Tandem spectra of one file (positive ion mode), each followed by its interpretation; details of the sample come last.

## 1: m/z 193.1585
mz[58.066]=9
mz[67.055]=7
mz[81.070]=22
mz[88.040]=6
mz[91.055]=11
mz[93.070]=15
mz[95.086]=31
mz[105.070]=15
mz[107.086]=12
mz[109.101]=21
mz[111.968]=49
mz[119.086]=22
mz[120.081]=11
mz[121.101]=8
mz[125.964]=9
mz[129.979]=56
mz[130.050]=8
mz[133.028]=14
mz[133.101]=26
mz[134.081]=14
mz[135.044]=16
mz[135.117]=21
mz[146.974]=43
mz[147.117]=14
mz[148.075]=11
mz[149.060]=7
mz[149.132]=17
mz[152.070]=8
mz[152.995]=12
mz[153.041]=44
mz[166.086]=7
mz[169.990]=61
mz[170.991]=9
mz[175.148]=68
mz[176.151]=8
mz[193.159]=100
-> Losses from the precursor: H2O to 175.148. Fragments with one fitting formula: 133.101 C10H13+, 95.086 C7H11+, 81.070 C6H9+. No confident formula. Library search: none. The spectrum may be mixed. Retention 12.6 min. Collision energy 30.

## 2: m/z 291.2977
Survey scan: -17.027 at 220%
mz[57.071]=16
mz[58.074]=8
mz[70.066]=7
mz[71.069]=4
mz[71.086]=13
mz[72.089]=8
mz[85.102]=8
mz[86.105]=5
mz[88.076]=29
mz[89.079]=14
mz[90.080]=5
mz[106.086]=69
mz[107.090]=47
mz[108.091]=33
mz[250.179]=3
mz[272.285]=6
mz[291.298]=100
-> Fragments with one fitting formula: 88.076 C4H10NO+, 71.086 C5H11+, 57.071 C4H9+. No confident formula. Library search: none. Retention 12.5 min. Collision energy 30.

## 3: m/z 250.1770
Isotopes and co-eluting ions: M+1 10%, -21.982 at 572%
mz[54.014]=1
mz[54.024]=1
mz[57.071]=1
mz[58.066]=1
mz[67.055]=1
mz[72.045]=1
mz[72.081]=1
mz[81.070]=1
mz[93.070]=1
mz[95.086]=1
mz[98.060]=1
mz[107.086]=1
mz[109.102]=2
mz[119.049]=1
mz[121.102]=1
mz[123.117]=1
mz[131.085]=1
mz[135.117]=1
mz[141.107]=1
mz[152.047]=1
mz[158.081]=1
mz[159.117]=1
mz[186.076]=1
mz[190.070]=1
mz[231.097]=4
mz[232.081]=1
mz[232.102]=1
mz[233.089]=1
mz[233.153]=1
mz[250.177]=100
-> Ion formula C13H25NNaO2+; adduct and structure open. Another ion of the same compound would help confirm this. Retention 12.6 min. Collision energy 30.

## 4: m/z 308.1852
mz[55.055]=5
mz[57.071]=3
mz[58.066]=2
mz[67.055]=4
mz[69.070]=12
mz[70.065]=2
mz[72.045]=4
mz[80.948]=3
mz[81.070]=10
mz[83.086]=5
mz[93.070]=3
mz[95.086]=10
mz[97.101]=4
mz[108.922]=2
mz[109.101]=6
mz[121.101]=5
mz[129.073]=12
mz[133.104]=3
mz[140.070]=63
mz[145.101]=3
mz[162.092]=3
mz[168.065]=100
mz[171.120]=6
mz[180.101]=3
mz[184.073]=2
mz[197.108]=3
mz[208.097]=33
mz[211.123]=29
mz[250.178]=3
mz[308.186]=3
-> Tentative composition C17H26NO4+. Retention 12.6 min. Collision energy 30.

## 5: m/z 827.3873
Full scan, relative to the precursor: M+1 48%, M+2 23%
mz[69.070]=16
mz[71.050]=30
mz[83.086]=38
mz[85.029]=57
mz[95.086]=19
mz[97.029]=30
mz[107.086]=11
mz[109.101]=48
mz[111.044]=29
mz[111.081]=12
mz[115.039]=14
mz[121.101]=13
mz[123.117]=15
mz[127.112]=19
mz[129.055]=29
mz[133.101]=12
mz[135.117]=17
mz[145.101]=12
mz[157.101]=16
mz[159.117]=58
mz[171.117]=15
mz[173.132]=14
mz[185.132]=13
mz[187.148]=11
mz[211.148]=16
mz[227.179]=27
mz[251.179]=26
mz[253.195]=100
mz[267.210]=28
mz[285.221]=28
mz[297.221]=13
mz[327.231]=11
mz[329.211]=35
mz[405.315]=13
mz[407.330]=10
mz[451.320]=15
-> Fragments with one fitting formula: 159.117 C12H15+, 109.101 C8H13+, 85.029 C4H5O2+. No confident formula. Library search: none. Retention 12.7 min. Collision energy 30.

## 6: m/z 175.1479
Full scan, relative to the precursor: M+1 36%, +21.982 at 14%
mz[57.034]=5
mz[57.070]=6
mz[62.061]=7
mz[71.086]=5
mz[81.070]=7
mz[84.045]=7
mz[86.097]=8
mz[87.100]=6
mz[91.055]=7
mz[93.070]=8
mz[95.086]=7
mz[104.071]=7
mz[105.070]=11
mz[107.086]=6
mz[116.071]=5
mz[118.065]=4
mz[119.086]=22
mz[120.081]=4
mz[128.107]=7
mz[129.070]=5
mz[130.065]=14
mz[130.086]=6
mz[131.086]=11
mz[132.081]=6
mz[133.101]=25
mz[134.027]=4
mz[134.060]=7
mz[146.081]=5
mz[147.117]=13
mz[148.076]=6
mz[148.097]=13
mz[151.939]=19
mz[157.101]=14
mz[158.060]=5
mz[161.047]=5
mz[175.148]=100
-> Losses from the precursor: C2H4 to 147.117, C3H6 to 133.101, C4H8 to 119.086, C5H8 to 107.086. Fragments with one fitting formula: 147.117 C11H15+, 133.101 C10H13+, 119.086 C9H11+. No confident formula. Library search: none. Retention 12.6 min. Collision energy 30.

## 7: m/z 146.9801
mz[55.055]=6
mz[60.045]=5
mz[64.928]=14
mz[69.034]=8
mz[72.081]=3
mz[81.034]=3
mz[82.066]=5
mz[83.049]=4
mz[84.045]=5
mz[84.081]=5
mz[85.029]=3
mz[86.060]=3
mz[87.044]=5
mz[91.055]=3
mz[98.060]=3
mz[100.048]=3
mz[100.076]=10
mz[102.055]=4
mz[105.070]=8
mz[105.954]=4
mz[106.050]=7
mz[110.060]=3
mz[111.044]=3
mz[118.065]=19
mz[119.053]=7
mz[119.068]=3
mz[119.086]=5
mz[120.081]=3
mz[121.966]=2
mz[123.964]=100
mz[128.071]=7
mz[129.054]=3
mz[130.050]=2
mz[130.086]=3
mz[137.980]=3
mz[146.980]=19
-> No confident formula. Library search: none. Retention 12.6 min. Collision energy 30.

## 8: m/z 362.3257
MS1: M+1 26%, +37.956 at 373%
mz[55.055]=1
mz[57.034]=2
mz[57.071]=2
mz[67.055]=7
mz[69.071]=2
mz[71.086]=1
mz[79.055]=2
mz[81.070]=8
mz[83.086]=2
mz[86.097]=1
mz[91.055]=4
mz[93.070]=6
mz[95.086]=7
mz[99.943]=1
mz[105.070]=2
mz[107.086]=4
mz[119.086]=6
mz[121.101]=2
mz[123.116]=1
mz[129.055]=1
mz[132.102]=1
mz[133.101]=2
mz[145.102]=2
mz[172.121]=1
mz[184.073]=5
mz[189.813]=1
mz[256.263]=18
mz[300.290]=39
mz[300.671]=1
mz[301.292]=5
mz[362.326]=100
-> Tentative composition C20H44NO4+. Another ion of the same compound would help confirm this. Retention 12.6 min. Collision energy 30.

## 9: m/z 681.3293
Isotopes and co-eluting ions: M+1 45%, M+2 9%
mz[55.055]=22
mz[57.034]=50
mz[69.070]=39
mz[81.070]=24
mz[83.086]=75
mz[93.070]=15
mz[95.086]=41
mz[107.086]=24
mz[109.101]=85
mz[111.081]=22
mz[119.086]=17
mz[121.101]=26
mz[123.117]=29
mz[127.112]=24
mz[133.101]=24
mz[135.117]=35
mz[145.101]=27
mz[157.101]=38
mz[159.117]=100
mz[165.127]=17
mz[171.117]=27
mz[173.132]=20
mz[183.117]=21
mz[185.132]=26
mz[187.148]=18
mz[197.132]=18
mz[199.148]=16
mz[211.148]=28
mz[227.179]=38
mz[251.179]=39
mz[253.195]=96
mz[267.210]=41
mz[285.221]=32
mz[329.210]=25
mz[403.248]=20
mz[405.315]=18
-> Fragments with one fitting formula: 159.117 C12H15+, 109.101 C8H13+, 83.086 C6H11+. Ranked ion formulas (unconfirmed): C31H53O16+ (95% of fragment height); C35H53O11S+ (95% of fragment height). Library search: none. Retention 12.7 min. Collision energy 30.

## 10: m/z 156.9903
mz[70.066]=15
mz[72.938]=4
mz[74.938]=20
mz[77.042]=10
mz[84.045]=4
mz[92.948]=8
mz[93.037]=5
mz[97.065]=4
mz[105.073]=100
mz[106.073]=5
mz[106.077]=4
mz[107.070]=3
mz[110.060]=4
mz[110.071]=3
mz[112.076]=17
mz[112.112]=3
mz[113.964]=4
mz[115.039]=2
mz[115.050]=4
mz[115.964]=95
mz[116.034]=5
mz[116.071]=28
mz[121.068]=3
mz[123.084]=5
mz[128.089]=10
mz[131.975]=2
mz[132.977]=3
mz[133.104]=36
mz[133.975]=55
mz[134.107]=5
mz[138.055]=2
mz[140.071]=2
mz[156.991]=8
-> No confident formula. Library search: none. Retention 12.6 min. Collision energy 30.

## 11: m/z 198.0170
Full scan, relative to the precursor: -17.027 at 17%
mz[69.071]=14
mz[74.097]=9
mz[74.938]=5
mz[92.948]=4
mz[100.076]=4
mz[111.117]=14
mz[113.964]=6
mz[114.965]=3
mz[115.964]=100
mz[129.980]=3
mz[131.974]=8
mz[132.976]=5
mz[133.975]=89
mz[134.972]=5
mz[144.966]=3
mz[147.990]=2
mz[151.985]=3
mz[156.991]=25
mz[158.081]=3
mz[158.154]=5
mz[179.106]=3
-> No confident formula. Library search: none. Retention 12.6 min. Collision energy 30.

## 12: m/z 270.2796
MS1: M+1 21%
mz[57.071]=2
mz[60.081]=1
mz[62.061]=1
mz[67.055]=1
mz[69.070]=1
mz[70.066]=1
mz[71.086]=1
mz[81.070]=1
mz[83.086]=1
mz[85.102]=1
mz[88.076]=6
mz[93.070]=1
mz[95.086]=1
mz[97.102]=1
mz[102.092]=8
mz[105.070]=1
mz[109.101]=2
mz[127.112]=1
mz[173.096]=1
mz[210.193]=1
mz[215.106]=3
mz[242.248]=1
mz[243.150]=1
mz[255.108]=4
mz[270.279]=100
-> Tentative composition C17H36NO+. Possibly formed in the source. Retention 12.6 min. Collision energy 30.

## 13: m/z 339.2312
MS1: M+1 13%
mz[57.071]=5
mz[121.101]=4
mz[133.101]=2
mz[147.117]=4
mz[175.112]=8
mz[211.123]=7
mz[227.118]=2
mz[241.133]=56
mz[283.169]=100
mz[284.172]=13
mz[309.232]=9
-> Losses from the precursor: C4H8 to 283.169. Tentative composition C23H31O2+. A better scan would help confirm this. Retention 12.6 min. Collision energy 30.

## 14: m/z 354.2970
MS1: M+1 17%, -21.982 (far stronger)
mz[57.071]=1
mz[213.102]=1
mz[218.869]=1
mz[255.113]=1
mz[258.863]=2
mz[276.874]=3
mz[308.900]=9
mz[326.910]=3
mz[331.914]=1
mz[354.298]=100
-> Ion formula C19H41NNaO3+; adduct and structure open. Another ion of the same compound would help confirm this. Retention 12.7 min. Collision energy 30.

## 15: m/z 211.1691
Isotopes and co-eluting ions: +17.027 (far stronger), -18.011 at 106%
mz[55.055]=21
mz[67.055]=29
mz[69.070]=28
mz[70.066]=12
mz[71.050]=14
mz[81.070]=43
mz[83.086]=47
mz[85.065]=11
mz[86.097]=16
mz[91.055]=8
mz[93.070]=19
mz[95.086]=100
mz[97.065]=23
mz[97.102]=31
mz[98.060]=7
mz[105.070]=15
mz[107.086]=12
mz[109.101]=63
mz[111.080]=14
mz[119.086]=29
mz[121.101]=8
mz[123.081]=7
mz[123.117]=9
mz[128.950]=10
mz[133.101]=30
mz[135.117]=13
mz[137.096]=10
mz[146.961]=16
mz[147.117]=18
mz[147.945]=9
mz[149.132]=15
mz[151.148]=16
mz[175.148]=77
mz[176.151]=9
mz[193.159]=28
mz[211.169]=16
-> Losses from the precursor: H2O to 193.159, 2 H2O to 175.148, C2H4O2 to 151.148. Fragments with one fitting formula: 109.101 C8H13+, 95.086 C7H11+, 83.086 C6H11+. No confident formula. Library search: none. Retention 12.6 min. Collision energy 30.

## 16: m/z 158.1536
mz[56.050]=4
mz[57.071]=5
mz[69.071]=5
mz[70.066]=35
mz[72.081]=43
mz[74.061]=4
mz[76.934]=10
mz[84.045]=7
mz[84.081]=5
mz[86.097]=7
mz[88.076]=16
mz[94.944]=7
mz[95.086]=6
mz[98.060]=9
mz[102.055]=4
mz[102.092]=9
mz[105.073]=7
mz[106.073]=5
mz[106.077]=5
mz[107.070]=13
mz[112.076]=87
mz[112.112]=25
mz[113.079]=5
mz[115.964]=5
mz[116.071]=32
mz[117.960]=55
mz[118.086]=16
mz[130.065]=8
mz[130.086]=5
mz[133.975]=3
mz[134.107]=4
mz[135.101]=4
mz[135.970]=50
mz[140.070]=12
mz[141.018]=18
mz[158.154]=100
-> Losses from the precursor: C2H6O to 112.112, C4H8 to 102.092. Ion C9H20NO+, likely [M+H]+ of C9H19NO; structure open. Retention 12.6 min. Collision energy 30.

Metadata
Source: Mus musculus
Mass spectrometer: Thermo Q Exactive Orbitrap
Sample metadata: strain: C57BL/6; treatment: sham surgery; material: kidney; time: day 21 after surgery; method: positive mode
Data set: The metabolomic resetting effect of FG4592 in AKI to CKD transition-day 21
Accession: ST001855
